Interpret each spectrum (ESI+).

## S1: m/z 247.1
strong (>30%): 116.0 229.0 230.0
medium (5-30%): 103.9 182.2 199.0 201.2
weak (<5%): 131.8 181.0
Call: Tentative composition C10H19N2O3S+. The call may need more than this one scan. Eluted at 1641 s. Energy setting: 35.

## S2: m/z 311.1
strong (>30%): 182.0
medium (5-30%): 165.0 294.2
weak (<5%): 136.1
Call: Tentatively Glutamyltyrosine, NC(CCC(=O)NC(Cc1ccc(O)cc1)C(=O)O)C(=O)O (C14H18N2O6, [M+H]+). The call may need more than this one scan. Estimated probability 0.63. Eluted at 1646 s. Energy setting: 35.
Structure candidates for C14H18N2O6 [M+H]+, most likely first: Glutamyltyrosine, NC(CCC(=O)NC(Cc1ccc(O)cc1)C(=O)O)C(=O)O, p=63% | something else, p=37%

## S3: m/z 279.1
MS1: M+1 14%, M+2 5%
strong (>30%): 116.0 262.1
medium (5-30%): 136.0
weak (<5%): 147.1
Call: Tentative composition C14H19N2O4+. The call may need more than this one scan. Eluted at 1694 s. Energy setting: 35.

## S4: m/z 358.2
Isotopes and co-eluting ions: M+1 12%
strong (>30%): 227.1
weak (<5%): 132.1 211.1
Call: Tentative composition C16H28N3O6+. The call may need more than this one scan. Estimated probability 0.76. Eluted at 1696 s. Energy setting: 35.

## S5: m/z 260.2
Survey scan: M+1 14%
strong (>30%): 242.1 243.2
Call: Tentative composition C11H22N3O4+. The call may need more than this one scan. Eluted at 1697 s. Energy setting: 35.

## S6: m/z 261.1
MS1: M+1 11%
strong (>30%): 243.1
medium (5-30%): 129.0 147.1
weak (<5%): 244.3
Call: Tentative composition C11H21N2O5+. The call may need more than this one scan. Eluted at 1713 s. Energy setting: 35.

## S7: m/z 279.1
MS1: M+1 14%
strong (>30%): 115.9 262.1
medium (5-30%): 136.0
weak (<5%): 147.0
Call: Tentative composition C14H19N2O4+. The call may need more than this one scan. Eluted at 1714 s. Energy setting: 35.

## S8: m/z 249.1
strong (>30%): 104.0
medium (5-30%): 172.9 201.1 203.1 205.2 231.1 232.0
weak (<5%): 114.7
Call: Tentative composition C13H17N2O3+. The call may need more than this one scan. Eluted at 1718 s. Energy setting: 35.

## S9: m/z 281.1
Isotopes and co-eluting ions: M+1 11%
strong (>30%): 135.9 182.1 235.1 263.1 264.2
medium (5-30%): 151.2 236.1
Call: Tentative composition C14H21N2O4+. The call may need more than this one scan. Eluted at 1729 s. Energy setting: 35.

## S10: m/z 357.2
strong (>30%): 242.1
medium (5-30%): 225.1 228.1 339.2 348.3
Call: Tentative composition C16H29N4O5+. The call may need more than this one scan. Estimated probability 0.56. Eluted at 1730 s. Energy setting: 35.

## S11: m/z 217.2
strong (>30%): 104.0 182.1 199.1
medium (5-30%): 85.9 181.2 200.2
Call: Tentative composition C10H21N2O3+. The call may need more than this one scan. Eluted at 1741 s. Energy setting: 35.

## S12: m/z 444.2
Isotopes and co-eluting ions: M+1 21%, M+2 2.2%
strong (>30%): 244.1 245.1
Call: Tentative composition C19H34N5O7+. The call may need more than this one scan. Estimated probability 0.77. Eluted at 1757 s. Energy setting: 35.

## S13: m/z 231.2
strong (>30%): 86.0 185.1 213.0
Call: Tentative composition C11H23N2O3+. The call may need more than this one scan. Eluted at 1763 s. Energy setting: 35.

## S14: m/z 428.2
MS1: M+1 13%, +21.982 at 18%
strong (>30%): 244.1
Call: Tentative composition C19H34N5O6+. The call may need more than this one scan. Estimated probability 0.64. Eluted at 1780 s. Energy setting: 35.

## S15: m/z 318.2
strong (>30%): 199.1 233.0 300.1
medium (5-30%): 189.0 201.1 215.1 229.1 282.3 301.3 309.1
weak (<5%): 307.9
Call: Tentative composition C14H28N3O5+. The call may need more than this one scan. Eluted at 1798 s. Energy setting: 35.

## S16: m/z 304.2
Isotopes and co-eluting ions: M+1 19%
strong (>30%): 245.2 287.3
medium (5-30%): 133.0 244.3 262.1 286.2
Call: Tentative composition C14H26NO6+. The call may need more than this one scan. Eluted at 1821 s. Energy setting: 35.

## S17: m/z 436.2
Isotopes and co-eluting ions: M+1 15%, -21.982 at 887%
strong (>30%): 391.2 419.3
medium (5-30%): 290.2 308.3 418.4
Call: Tentative composition C18H31N5NaO6+. The call may need more than this one scan. Eluted at 1826 s. Energy setting: 35.

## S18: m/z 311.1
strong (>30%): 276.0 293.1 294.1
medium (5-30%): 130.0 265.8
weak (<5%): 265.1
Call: Tentative composition C14H19N2O6+. The call may need more than this one scan. Eluted at 1832 s. Energy setting: 35.

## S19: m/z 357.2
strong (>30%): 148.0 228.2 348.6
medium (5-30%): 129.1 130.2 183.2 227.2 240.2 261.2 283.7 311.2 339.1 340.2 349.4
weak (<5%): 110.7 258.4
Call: Tentative composition C16H29N4O5+. The call may need more than this one scan. Eluted at 1838 s. Energy setting: 35.

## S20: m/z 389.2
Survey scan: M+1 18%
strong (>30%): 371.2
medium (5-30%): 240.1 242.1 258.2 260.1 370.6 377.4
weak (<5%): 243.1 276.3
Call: Tentative composition C16H29N4O7+. The call may need more than this one scan. Estimated probability 0.71. Eluted at 1848 s. Energy setting: 35.

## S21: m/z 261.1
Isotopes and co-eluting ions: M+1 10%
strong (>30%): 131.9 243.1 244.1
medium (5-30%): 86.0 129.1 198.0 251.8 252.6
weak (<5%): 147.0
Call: Tentative composition C11H21N2O5+. The call may need more than this one scan. Eluted at 1851 s. Energy setting: 35.

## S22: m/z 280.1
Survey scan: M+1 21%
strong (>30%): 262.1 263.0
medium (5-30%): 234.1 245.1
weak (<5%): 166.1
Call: Tentative composition C13H18N3O4+. The call may need more than this one scan. Eluted at 1903 s. Energy setting: 35.

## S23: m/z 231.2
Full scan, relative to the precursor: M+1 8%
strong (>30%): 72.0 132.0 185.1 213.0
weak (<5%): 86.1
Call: Tentative composition C11H23N2O3+. The call may need more than this one scan. Eluted at 1905 s. Energy setting: 35.

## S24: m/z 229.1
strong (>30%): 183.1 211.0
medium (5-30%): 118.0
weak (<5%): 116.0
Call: Tentative composition C10H17N2O4+. The call may need more than this one scan. Estimated probability 0.76. Eluted at 1926 s. Energy setting: 35.
Structure candidates for C10H16N2O4 [M+H]+, most likely first: Pyroglutamylvaline, CC(C)C(NC(=O)C1CCC(=O)N1)C(=O)O, p=19% | something else, p=81%

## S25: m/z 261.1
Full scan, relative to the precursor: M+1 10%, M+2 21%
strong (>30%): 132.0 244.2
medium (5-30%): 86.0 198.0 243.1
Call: Tentative composition C11H21N2O5+. The call may need more than this one scan. Eluted at 1926 s. Energy setting: 35.

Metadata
Listed for the study as a whole: food metagenome, blank sample
Instrument: LTQ-FT (Thermo Fisher Scientific)
Sample: organism: food metagenome; food: Cheese (Parmesan)
Dataset: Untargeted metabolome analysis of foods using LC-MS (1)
